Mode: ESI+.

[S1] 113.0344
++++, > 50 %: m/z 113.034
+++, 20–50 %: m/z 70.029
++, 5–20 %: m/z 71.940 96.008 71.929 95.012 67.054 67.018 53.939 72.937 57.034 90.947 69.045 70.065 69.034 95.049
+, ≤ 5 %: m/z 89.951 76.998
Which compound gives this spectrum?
Ion C4H5N2O2+, likely [M+H]+ of C4H4N2O2; structure open. Elutes at 5.7 min.

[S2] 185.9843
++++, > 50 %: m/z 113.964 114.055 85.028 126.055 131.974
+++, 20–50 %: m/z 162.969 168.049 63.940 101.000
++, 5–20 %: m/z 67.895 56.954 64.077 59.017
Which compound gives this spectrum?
Reads as iron adduct ion (FeC5H8NO3+). A better scan would help confirm this. Elutes at 5.7 min.

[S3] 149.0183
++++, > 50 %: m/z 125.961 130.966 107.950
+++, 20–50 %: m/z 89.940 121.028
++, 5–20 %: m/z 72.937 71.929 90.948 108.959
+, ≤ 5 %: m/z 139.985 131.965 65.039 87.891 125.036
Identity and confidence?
Likely inorganic or metal-containing ion. Elutes at 5.7 min.

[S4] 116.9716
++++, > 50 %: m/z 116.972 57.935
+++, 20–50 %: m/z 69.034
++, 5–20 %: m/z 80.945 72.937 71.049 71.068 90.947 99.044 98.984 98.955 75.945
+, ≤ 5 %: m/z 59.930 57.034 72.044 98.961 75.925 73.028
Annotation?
Likely inorganic or metal-containing ion. Elutes at 5.7 min.

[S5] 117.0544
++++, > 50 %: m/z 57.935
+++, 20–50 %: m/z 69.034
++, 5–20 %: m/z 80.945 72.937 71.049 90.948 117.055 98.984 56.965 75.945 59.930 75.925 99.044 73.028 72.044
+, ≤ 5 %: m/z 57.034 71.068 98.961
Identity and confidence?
Ion C5H9O3+, likely [M+H]+ of C5H8O3; structure open. Elutes at 5.7 min.

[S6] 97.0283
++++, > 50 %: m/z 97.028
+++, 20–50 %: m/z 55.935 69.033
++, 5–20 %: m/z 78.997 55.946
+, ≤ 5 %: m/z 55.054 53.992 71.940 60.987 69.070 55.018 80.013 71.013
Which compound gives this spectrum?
Ion formula probably C5H5O2+. Elutes at 5.7 min.

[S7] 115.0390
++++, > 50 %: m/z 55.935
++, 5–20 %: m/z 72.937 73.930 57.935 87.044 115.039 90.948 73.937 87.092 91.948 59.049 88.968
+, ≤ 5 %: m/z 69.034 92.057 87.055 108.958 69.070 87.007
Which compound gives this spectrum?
Composition C5H7O3+; not identified further. A better scan would help confirm this. Some main peaks are unassigned, so the spectrum may be mixed. Elutes at 5.7 min.

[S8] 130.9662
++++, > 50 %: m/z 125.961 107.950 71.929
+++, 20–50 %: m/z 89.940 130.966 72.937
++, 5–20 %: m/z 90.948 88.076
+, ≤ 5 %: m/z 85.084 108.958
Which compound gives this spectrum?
Likely inorganic or metal-containing ion. Elutes at 5.7 min.

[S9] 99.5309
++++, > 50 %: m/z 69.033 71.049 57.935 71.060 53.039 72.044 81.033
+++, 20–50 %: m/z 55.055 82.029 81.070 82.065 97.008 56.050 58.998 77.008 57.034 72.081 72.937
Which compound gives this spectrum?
Not annotated. Elutes at 5.7 min.

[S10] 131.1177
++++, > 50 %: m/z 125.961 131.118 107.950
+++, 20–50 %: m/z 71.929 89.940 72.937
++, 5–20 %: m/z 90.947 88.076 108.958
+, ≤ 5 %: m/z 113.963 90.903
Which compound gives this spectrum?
Composition C6H15N2O+; not identified further. Some main peaks are unassigned, so the spectrum may be mixed. Elutes at 5.7 min.

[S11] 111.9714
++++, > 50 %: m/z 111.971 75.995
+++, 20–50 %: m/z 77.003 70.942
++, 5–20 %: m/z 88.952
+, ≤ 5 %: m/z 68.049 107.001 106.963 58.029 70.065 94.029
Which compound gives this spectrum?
Losses from the precursor: HCl to 75.995. Elutes at 5.7 min.

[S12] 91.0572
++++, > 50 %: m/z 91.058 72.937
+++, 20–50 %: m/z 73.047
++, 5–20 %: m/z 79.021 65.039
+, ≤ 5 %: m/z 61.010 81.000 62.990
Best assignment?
Losses from the precursor: H2O to 73.047. Elutes at 5.7 min.

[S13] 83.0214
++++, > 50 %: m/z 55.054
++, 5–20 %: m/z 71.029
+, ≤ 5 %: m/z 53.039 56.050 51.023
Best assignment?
Ion CH4N2NaO+, likely [M+Na]+ of CH4N2O; structure open. Elutes at 5.7 min.

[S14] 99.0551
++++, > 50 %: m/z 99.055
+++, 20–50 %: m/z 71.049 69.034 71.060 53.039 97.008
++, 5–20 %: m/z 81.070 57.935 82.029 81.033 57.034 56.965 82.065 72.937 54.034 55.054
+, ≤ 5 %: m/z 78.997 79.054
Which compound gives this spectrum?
Composition C4H7N2O+; not identified further. Elutes at 5.8 min.

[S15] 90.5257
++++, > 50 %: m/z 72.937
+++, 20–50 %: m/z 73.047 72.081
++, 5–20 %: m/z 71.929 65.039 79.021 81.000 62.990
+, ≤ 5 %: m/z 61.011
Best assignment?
No annotation. Elutes at 5.8 min.

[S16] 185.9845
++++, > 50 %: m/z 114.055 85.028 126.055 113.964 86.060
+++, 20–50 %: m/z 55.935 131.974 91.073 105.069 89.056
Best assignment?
Reads as iron adduct ion (FeC5H8NO3+). A better scan would help confirm this. Elutes at 5.8 min.

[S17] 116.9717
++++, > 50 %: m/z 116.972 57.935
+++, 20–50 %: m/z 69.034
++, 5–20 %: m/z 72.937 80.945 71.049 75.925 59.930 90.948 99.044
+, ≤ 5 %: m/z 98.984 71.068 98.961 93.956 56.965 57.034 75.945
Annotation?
Likely inorganic or metal-containing ion. Elutes at 5.8 min.

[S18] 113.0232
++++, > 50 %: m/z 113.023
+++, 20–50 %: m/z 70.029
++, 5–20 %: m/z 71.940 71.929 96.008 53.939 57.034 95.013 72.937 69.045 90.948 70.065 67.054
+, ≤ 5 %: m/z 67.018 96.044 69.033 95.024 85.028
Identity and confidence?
Losses from the precursor: H2O to 95.013, CO to 85.028, CO2 to 69.033, CH2O2 to 67.018. Low-mass fragments fit 95.013 C5H3O2+, 85.028 C4H5O2+, 69.033 C4H5O+, 67.018 C4H3O+, 57.034 C3H5O+. Elutes at 5.8 min.

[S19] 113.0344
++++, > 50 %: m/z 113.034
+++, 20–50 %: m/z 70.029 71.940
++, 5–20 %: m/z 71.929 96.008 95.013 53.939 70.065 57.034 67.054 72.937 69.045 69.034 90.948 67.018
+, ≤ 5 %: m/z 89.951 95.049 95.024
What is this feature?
Ion C4H5N2O2+, likely [M+H]+ of C4H4N2O2; structure open. Elutes at 5.8 min.

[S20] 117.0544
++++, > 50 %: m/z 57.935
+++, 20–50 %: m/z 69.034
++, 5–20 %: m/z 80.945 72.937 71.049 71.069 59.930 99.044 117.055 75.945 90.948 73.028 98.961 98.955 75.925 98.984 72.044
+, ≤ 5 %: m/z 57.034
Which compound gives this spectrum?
Ion C5H9O3+, likely [M+H]+ of C5H8O3; structure open. Elutes at 5.8 min.

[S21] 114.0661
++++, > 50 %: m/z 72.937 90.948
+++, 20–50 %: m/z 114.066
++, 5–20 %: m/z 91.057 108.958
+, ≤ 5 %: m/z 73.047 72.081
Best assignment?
Ion formula probably C4H8N3O+. The call may need more than this one scan. Some main peaks are unassigned, so the spectrum may be mixed. Elutes at 5.8 min.

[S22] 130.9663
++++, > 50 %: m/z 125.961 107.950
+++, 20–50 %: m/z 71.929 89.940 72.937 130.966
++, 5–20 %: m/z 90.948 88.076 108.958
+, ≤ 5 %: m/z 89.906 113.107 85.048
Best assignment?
Likely inorganic or metal-containing ion. Elutes at 5.8 min.

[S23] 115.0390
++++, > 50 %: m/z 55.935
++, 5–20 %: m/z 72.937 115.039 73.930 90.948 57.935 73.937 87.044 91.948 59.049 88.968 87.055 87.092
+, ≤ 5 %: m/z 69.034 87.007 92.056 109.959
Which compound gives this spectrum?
Composition C5H7O3+; not identified further. A better scan would help confirm this. Some main peaks are unassigned, so the spectrum may be mixed. Elutes at 5.8 min.

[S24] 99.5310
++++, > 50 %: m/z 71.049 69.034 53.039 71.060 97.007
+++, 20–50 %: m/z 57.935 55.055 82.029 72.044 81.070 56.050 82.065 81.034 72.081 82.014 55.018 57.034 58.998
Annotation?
Not annotated. Elutes at 5.8 min.

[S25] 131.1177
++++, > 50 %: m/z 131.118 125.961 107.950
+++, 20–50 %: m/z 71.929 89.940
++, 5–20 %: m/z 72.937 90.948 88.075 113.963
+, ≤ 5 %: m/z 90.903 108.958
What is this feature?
Composition C6H15N2O+; not identified further. Some main peaks are unassigned, so the spectrum may be mixed. Elutes at 5.8 min.

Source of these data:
Species: Homo sapiens
Run details: method: LC-MS/MS positive, data-dependent MS2 setting IE2; material: serum (reference material SRM 971)
Title: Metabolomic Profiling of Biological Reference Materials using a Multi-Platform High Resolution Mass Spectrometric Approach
Keywords: Metabolomics, Biofluid
